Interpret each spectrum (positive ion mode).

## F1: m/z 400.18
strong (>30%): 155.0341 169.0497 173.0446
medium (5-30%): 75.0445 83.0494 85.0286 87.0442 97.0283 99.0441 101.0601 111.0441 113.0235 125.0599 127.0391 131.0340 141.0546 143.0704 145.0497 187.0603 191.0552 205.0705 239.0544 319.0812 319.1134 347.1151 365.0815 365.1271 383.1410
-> Fragments with one fitting formula: 173.0446 C7H9O5+, 169.0497 C8H9O4+, 155.0341 C7H7O4+, 145.0497 C6H9O4+, 143.0704 C7H11O3+, 141.0546 C7H9O3+, 131.0340 C5H7O4+, 127.0391 C6H7O3+, 125.0599 C7H9O2+, 113.0235 C5H5O3+, 111.0441 C6H7O2+, 101.0601 C5H9O2+, 99.0441 C5H7O2+, 97.0283 C5H5O2+, 87.0442 C4H7O2+, 85.0286 C4H5O2+, 83.0494 C5H7O+, 75.0445 C3H7O2+. Formula: undetermined. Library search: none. Retention 2.5 min.

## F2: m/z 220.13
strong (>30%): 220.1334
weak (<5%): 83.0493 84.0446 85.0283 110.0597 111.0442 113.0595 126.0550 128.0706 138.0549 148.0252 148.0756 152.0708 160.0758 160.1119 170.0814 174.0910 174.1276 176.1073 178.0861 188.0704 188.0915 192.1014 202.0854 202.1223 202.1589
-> Fragments with one fitting formula: 128.0706 C6H10NO2+, 126.0550 C6H8NO2+, 113.0595 C6H9O2+, 111.0442 C6H7O2+, 110.0597 C6H8NO+, 85.0283 C4H5O2+, 84.0446 C4H6NO+, 83.0493 C5H7O+. Possible markers: 84.0446 (glutamate or glutamine fragment). Formula: undetermined. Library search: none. Retention 2.5 min.

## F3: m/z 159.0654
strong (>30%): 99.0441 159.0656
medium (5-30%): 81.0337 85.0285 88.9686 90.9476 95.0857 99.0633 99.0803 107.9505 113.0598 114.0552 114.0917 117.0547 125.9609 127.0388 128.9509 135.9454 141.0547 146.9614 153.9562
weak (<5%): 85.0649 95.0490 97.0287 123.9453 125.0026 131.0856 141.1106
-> Fragments with one fitting formula: 141.0547 C7H9O3+, 127.0388 C6H7O3+, 117.0547 C5H9O3+, 114.0552 C5H8NO2+, 113.0598 C6H9O2+, 99.0803 C6H11O+, 99.0441 C5H7O2+, 97.0287 C5H5O2+, 85.0649 C5H9O+, 85.0285 C4H5O2+, 81.0337 C5H5O+. Formula: undetermined. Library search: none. Retention 2.5 min.

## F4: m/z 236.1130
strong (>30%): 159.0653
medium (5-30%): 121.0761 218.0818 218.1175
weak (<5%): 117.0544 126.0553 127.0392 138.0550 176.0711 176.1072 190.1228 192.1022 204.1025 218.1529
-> Fragments with one fitting formula: 159.0653 C7H11O4+, 121.0761 C7H9N2+. Formula: undetermined. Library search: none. Retention 2.5 min.

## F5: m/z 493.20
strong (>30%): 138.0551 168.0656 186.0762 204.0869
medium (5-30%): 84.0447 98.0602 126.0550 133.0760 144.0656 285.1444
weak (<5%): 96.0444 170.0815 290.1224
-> Fragments with one fitting formula: 168.0656 C8H10NO3+, 144.0656 C6H10NO3+, 138.0551 C7H8NO2+, 133.0760 C8H9N2+, 126.0550 C6H8NO2+, 98.0602 C5H8NO+, 84.0447 C4H6NO+. Formula: undetermined. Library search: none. Retention 2.5 min.

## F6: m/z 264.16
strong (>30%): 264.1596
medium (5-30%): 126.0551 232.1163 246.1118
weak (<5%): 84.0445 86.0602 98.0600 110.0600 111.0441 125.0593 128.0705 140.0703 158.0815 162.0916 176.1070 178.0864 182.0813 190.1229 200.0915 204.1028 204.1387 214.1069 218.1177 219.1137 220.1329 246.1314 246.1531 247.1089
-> Fragments with one fitting formula: 158.0815 C7H12NO3+, 140.0703 C7H10NO2+, 128.0705 C6H10NO2+, 126.0551 C6H8NO2+, 125.0593 C7H9O2+, 111.0441 C6H7O2+, 110.0600 C6H8NO+, 98.0600 C5H8NO+, 86.0602 C4H8NO+, 84.0445 C4H6NO+. Possible markers: 84.0445 (glutamate or glutamine fragment). Formula: undetermined. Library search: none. Retention 2.6 min.

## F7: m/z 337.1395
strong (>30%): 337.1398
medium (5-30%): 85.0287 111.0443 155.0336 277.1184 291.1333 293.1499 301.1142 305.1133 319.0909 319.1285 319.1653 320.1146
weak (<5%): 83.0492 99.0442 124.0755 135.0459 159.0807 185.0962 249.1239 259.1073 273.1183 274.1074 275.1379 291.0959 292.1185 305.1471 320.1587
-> Fragments with one fitting formula: 124.0755 C7H10NO+, 111.0443 C6H7O2+, 99.0442 C5H7O2+, 85.0287 C4H5O2+, 83.0492 C5H7O+. Formula: undetermined. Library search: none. Retention 2.6 min.

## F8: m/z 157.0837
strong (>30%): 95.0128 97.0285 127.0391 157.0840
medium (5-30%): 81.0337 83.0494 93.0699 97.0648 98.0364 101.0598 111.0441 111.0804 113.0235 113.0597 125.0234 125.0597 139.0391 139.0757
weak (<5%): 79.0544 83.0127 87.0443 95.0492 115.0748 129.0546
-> Fragments with one fitting formula: 113.0597 C6H9O2+, 111.0441 C6H7O2+, 101.0598 C5H9O2+, 97.0285 C5H5O2+, 83.0494 C5H7O+, 81.0337 C5H5O+. Formula: undetermined. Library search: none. Retention 2.6 min.

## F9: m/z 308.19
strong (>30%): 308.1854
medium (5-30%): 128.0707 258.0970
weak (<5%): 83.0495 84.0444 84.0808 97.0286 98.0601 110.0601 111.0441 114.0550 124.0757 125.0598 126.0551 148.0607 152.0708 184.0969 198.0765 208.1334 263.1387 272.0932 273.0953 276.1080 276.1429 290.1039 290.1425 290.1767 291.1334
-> Fragments with one fitting formula: 148.0607 C5H10NO4+, 98.0601 C5H8NO+, 97.0286 C5H5O2+, 84.0808 C5H10N+, 84.0444 C4H6NO+, 83.0495 C5H7O+. Possible markers: 84.0808 (lysine or pipecolate immonium), 84.0444 (glutamate or glutamine fragment). Formula: undetermined. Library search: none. Retention 2.6 min.

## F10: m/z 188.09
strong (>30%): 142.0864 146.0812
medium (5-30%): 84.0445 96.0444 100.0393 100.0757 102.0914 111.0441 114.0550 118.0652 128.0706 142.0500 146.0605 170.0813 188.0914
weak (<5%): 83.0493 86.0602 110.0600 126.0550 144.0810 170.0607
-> Fragments with one fitting formula: 170.0813 C8H12NO3+, 146.0812 C6H12NO3+, 142.0864 C7H12NO2+, 142.0500 C6H8NO3+, 128.0706 C6H10NO2+, 114.0550 C5H8NO2+, 111.0441 C6H7O2+, 102.0914 C5H12NO+, 100.0757 C5H10NO+, 100.0393 C4H6NO2+, 96.0444 C5H6NO+, 84.0445 C4H6NO+. Formula: undetermined. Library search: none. Retention 2.6 min.

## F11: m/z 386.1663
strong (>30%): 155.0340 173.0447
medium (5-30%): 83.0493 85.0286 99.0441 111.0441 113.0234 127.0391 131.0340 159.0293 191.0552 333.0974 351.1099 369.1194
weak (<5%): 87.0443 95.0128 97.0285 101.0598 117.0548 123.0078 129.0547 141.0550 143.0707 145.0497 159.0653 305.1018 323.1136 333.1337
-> Fragments with one fitting formula: 173.0447 C7H9O5+, 159.0293 C6H7O5+, 155.0340 C7H7O4+, 131.0340 C5H7O4+, 127.0391 C6H7O3+, 113.0234 C5H5O3+, 111.0441 C6H7O2+, 99.0441 C5H7O2+, 85.0286 C4H5O2+, 83.0493 C5H7O+. Formula: undetermined. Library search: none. Retention 2.6 min.

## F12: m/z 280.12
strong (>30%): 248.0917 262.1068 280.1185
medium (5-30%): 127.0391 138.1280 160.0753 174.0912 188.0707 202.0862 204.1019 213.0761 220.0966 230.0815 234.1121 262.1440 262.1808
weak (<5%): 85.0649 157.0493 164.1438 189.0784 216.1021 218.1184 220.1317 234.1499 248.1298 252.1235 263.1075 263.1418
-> Fragments with one fitting formula: 164.1438 C11H18N+, 160.0753 C10H10NO+, 138.1280 C9H16N+, 127.0391 C6H7O3+, 85.0649 C5H9O+. Formula: undetermined. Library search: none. Retention 2.6 min.

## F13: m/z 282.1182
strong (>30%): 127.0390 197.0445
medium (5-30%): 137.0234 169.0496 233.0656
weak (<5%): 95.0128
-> Formula: undetermined. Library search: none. Retention 2.6 min.

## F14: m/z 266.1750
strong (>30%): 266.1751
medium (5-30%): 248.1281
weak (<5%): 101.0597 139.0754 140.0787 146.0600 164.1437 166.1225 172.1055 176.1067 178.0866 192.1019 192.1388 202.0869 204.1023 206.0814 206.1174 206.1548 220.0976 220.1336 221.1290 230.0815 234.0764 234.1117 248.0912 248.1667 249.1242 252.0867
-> Fragments with one fitting formula: 166.1225 C10H16NO+, 164.1437 C11H18N+, 101.0597 C5H9O2+. Formula: undetermined. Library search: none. Retention 2.6 min.

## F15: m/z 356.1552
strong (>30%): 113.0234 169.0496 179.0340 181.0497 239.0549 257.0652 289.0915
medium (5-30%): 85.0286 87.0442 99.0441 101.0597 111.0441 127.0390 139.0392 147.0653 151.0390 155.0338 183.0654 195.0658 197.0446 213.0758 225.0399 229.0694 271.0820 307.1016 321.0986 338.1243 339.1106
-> Fragments with one fitting formula: 155.0338 C7H7O4+, 147.0653 C6H11O4+, 139.0392 C7H7O3+, 127.0390 C6H7O3+, 113.0234 C5H5O3+, 111.0441 C6H7O2+, 101.0597 C5H9O2+, 99.0441 C5H7O2+, 87.0442 C4H7O2+, 85.0286 C4H5O2+. Formula: undetermined. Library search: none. Retention 2.6 min.

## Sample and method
Source given for the study: environmental samples
Acquired on: Q Exactive
Sample: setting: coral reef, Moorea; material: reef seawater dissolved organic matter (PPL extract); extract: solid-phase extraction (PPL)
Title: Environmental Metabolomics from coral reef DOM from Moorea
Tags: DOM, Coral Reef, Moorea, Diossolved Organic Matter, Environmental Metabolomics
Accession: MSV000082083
